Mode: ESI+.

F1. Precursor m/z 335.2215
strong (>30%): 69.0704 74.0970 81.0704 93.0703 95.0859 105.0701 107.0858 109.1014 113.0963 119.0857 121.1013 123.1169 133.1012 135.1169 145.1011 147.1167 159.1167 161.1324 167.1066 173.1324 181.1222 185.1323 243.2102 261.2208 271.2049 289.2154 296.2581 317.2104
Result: Ion C20H31O4+, likely [M+H]+ of C20H30O4; structure open. RT 7.0 min.
Ranked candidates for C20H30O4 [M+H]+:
- C=CC1(C)CC(O)C2(CCC3C(C)(C(=O)O)CCCC3(C)C2=O)C1, p=13%
- CC1(C(=O)O)CCCC2(C)C3CCC4CC3(CCC12)CC4C(=O)O, p=6%
- CC(C)C1=CC23CCC4C(C)(C(=O)O)CCCC4(C)C2CC1OO3, p=5%
- CC1C(=O)C23CCC4C(C)(C(=O)O)CCCC4(C)C2(O)CCC1C3, p=4%
- Agathic acid, C=C1CCC2C(C)(C(=O)O)CCCC2(C)C1CCC(C)=CC(=O)O, p=3%
- none of these, p=69%
Peak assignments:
- 69.0704 = C5H9+
- 81.0704 = C6H9+
- 93.0703 = C7H9+
- 95.0859 = C7H11+
- 105.0701 = C8H9+
- 107.0858 = C8H11+
- 109.1014 = C8H13+
- 113.0963 = C7H13O+
- 119.0857 = C9H11+
- 161.1324 = C12H17+
- 167.1066 = C10H15O2+
- 181.1222 = C11H17O2+
- 185.1323 = C14H17+
- 243.2102 = C18H27+ (loss of C2H4O4)
- 261.2208 = C18H29O+ (loss of C2H2O3)

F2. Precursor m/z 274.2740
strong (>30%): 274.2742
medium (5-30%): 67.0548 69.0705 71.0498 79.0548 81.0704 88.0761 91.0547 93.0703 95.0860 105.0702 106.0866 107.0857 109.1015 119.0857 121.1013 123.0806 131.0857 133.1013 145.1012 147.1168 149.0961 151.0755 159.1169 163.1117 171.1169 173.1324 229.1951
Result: Ion formula probably C16H36NO2+. RT 6.9 min.

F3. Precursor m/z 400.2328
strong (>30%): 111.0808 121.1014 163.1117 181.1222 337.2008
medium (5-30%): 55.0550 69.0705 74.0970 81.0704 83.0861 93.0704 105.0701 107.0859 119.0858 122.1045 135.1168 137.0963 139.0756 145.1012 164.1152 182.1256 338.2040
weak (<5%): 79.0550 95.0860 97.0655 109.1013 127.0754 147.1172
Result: Ion C20H34NO7+, likely [M+NH4]+ of C20H30O7; structure open. RT 7.1 min.
Peak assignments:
- 55.0550 = C4H7+
- 69.0705 = C5H9+
- 81.0704 = C6H9+
- 83.0861 = C6H11+
- 93.0704 = C7H9+
- 95.0860 = C7H11+
- 105.0701 = C8H9+
- 107.0859 = C8H11+
- 111.0808 = C7H11O+
- 119.0858 = C9H11+
- 127.0754 = C7H11O2+
- 137.0963 = C9H13O+
- 139.0756 = C8H11O2+
- 163.1117 = C11H15O+
- 181.1222 = C11H17O2+
- 337.2008 = C19H29O5+ (loss of CH5NO2)

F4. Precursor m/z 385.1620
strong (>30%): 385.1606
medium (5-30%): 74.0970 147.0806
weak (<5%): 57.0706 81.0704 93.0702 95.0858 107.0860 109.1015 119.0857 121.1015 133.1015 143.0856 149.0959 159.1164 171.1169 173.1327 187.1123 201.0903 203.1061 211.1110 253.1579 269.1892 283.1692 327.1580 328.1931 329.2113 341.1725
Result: Ion C20H26NaO6+, likely [M+Na]+ of C20H26O6; structure open. RT 7.2 min.
Peak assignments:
- 57.0706 = C4H9+
- 81.0704 = C6H9+
- 93.0702 = C7H9+
- 95.0858 = C7H11+
- 107.0860 = C8H11+
- 109.1015 = C8H13+
- 119.0857 = C9H11+
- 143.0856 = C11H11+
- 147.0806 = C10H11O+
- 171.1169 = C13H15+
- 187.1123 = C13H15O+
- 203.1061 = C13H15O2+
- 283.1692 = C19H23O2+
- 327.1580 = C18H24NaO4+ (loss of C2H2O2)
- 341.1725 = C19H26NaO4+ (loss of CO2)
- 385.1606 = precursor

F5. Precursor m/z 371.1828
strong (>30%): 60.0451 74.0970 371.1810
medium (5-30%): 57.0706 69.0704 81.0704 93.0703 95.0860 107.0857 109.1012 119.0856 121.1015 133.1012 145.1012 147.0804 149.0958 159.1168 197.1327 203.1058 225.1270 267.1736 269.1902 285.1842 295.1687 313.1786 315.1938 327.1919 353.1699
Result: Small ions: 147.0804 C10H11O+, 119.0856 C9H11+, 109.1012 C8H13+, 107.0857 C8H11+, 95.0860 C7H11+, 93.0703 C7H9+, 81.0704 C6H9+, 74.0970 C4H12N+, 69.0704 C5H9+. RT 7.2 min.

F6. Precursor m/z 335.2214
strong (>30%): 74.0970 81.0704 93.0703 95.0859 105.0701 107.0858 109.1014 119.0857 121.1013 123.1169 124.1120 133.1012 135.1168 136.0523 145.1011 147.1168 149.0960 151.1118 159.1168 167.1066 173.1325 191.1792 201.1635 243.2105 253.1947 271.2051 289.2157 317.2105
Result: Ion C20H31O4+, likely [M+H]+ of C20H30O4; structure open. RT 7.2 min.
Ranked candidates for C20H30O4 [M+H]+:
- C=CC1(C)CC(O)C2(CCC3C(C)(C(=O)O)CCCC3(C)C2=O)C1, p=13%
- CC1(C(=O)O)CCCC2(C)C3CCC4CC3(CCC12)CC4C(=O)O, p=6%
- CC(C)C1=CC23CCC4C(C)(C(=O)O)CCCC4(C)C2CC1OO3, p=5%
- CC1C(=O)C23CCC4C(C)(C(=O)O)CCCC4(C)C2(O)CCC1C3, p=4%
- Agathic acid, C=C1CCC2C(C)(C(=O)O)CCCC2(C)C1CCC(C)=CC(=O)O, p=3%
- none of these, p=69%
Peak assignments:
- 81.0704 = C6H9+
- 93.0703 = C7H9+
- 95.0859 = C7H11+
- 105.0701 = C8H9+
- 107.0858 = C8H11+
- 109.1014 = C8H13+
- 119.0857 = C9H11+
- 136.0523 = C8H8O2+•
- 151.1118 = C10H15O+
- 167.1066 = C10H15O2+
- 191.1792 = C14H23+
- 201.1635 = C15H21+
- 243.2105 = C18H27+ (loss of C2H4O4)
- 253.1947 = C19H25+ (loss of CH6O4)
- 271.2051 = C19H27O+ (loss of CH2O2 + H2O)
- 289.2157 = C19H29O2+ (loss of CH2O2)

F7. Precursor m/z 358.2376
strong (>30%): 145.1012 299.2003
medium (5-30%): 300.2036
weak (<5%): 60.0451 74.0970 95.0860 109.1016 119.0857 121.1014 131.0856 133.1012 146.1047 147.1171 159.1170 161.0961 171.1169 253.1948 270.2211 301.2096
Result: Ion formula probably C22H32NO3+. RT 6.9 min.
Peak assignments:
- 299.2003 = C20H27O2+ (loss of C2H5NO)

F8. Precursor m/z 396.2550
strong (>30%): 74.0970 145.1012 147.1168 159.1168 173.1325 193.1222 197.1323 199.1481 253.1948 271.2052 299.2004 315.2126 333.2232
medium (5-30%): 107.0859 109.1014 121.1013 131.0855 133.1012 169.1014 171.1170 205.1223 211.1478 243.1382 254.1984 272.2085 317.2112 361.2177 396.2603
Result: Losses from the precursor: H2O + NH3 to 361.2177. Small ions: 171.1170 C13H15+, 169.1014 C13H13+, 109.1014 C8H13+, 107.0859 C8H11+, 74.0970 C4H12N+. RT 7.1 min.

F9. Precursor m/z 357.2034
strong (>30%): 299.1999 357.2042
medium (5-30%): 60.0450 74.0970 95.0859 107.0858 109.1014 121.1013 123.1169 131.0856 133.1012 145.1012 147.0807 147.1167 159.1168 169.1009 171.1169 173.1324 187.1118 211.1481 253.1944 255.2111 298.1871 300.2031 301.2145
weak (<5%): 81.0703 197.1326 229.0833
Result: Ion C20H30NaO4+, likely [M+Na]+ of C20H30O4; structure open. RT 7.0 min.

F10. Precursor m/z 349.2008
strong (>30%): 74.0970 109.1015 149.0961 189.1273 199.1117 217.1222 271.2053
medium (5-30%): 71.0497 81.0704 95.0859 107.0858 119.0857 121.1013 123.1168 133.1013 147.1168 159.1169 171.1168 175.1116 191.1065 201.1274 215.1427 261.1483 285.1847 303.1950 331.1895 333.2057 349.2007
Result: Ion C20H29O5+, likely [M+H]+ of C20H28O5; structure open. RT 7.2 min.
Peak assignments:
- 71.0497 = C4H7O+
- 81.0704 = C6H9+
- 95.0859 = C7H11+
- 107.0858 = C8H11+
- 109.1015 = C8H13+
- 119.0857 = C9H11+
- 171.1168 = C13H15+
- 175.1116 = C12H15O+
- 189.1273 = C13H17O+
- 191.1065 = C12H15O2+
- 199.1117 = C14H15O+
- 201.1274 = C14H17O+
- 215.1427 = C15H19O+
- 217.1222 = C14H17O2+
- 261.1483 = C16H21O3+ (loss of C4H8O2)
- 271.2053 = C19H27O+ (loss of CH2O4)
- 285.1847 = C19H25O2+ (loss of CH2O2 + H2O)
- 303.1950 = C19H27O3+ (loss of CH2O2)
- 349.2007 = precursor

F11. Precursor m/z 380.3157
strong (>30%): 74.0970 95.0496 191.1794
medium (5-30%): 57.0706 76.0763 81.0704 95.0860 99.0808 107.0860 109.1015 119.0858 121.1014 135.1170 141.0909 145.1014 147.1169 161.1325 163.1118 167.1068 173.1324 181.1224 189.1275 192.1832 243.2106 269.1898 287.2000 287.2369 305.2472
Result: Ion formula probably C23H42NO3+. RT 6.9 min.
Peak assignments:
- 57.0706 = C4H9+
- 74.0970 = C4H12N+
- 76.0763 = C3H10NO+
- 81.0704 = C6H9+
- 95.0496 = C6H7O+
- 95.0860 = C7H11+
- 99.0808 = C6H11O+
- 107.0860 = C8H11+
- 109.1015 = C8H13+
- 119.0858 = C9H11+
- 141.0909 = C8H13O2+
- 161.1325 = C12H17+
- 163.1118 = C11H15O+
- 167.1068 = C10H15O2+
- 181.1224 = C11H17O2+
- 189.1275 = C13H17O+
- 191.1794 = C14H23+
- 287.2369 = C20H31O+ (loss of C3H11NO2)
- 305.2472 = C20H33O2+ (loss of C3H9NO)

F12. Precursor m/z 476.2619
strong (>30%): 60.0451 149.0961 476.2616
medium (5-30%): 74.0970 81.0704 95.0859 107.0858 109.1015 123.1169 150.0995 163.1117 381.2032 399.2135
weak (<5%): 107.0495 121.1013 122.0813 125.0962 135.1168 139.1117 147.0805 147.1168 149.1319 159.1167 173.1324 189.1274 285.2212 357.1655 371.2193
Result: Ion formula probably C24H39NNaO7+. This ion alone may not settle the call. RT 6.9 min.
Peak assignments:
- 60.0451 = C2H6NO+
- 74.0970 = C4H12N+
- 81.0704 = C6H9+
- 95.0859 = C7H11+
- 107.0858 = C8H11+
- 109.1015 = C8H13+
- 139.1117 = C9H15O+
- 147.0805 = C10H11O+
- 163.1117 = C11H15O+
- 189.1274 = C13H17O+
- 371.2193 = C21H32NaO4+
- 476.2616 = precursor

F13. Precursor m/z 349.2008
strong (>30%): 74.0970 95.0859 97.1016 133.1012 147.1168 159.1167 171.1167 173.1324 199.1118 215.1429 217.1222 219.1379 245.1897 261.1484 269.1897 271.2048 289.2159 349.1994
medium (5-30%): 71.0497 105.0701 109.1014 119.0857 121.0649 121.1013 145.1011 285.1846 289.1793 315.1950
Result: Ion C20H29O5+, likely [M+H]+ of C20H28O5; structure open. RT 7.0 min.
Ranked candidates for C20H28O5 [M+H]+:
- C=CC1(C)CC2OC(=O)CC3(C)C2C(C)(CC2OC(=O)C(C)(C)C23)O1, p=15%
- none of these, p=85%
Peak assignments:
- 71.0497 = C4H7O+
- 95.0859 = C7H11+
- 97.1016 = C7H13+
- 105.0701 = C8H9+
- 109.1014 = C8H13+
- 119.0857 = C9H11+
- 121.0649 = C8H9O+
- 171.1167 = C13H15+
- 199.1118 = C14H15O+
- 215.1429 = C15H19O+
- 217.1222 = C14H17O2+
- 219.1379 = C14H19O2+
- 245.1897 = C17H25O+
- 261.1484 = C16H21O3+ (loss of C4H8O2)
- 269.1897 = C19H25O+ (loss of CH4O4)
- 285.1846 = C19H25O2+ (loss of CH2O2 + H2O)
- 289.1793 = C18H25O3+ (loss of C2H4O2)
- 349.1994 = precursor

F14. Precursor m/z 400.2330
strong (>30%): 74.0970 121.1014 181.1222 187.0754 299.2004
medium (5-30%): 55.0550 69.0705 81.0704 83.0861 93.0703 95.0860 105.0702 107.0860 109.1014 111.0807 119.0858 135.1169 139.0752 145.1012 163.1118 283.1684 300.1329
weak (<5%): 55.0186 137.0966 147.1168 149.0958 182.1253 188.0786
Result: Ion formula probably C20H34NO7+. RT 6.9 min.
Peak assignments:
- 55.0186 = C3H3O+
- 55.0550 = C4H7+
- 69.0705 = C5H9+
- 81.0704 = C6H9+
- 83.0861 = C6H11+
- 93.0703 = C7H9+
- 95.0860 = C7H11+
- 105.0702 = C8H9+
- 107.0860 = C8H11+
- 109.1014 = C8H13+
- 111.0807 = C7H11O+
- 119.0858 = C9H11+
- 137.0966 = C9H13O+
- 139.0752 = C8H11O2+
- 163.1118 = C11H15O+
- 181.1222 = C11H17O2+
- 187.0754 = C12H11O2+

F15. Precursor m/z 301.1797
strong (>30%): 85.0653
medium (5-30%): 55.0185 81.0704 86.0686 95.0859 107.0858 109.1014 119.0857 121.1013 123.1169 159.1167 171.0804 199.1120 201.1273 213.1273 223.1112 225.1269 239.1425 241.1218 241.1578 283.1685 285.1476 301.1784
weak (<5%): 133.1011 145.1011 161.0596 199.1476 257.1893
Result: Composition C19H25O3+; not identified further. A better scan would help confirm this. RT 7.1 min.
Peak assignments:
- 55.0185 = C3H3O+
- 81.0704 = C6H9+
- 85.0653 = C5H9O+
- 95.0859 = C7H11+
- 107.0858 = C8H11+
- 109.1014 = C8H13+
- 119.0857 = C9H11+
- 161.0596 = C10H9O2+
- 171.0804 = C12H11O+
- 199.1120 = C14H15O+
- 199.1476 = C15H19+
- 201.1273 = C14H17O+
- 213.1273 = C15H17O+ (loss of C4H8O2)
- 223.1112 = C16H15O+ (loss of C3H10O2)
- 225.1269 = C16H17O+ (loss of C3H8O2)
- 239.1425 = C17H19O+ (loss of C2H6O2)
- 241.1218 = C16H17O2+ (loss of C3H8O)
- 301.1784 = precursor

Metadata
Source given for the study: environmental samples
Mass spectrometer: Q Exactive HF
Preparation in this study: Soil extracts analysed by LC-MS/MS on a Q Exactive HF in positive mode.
This injection: method: positive mode LC-MS/MS, Q Exactive HF; material: forest soil; setting: forest
Project: Tuebingen Forest Soil Meta-Metabolome
MassIVE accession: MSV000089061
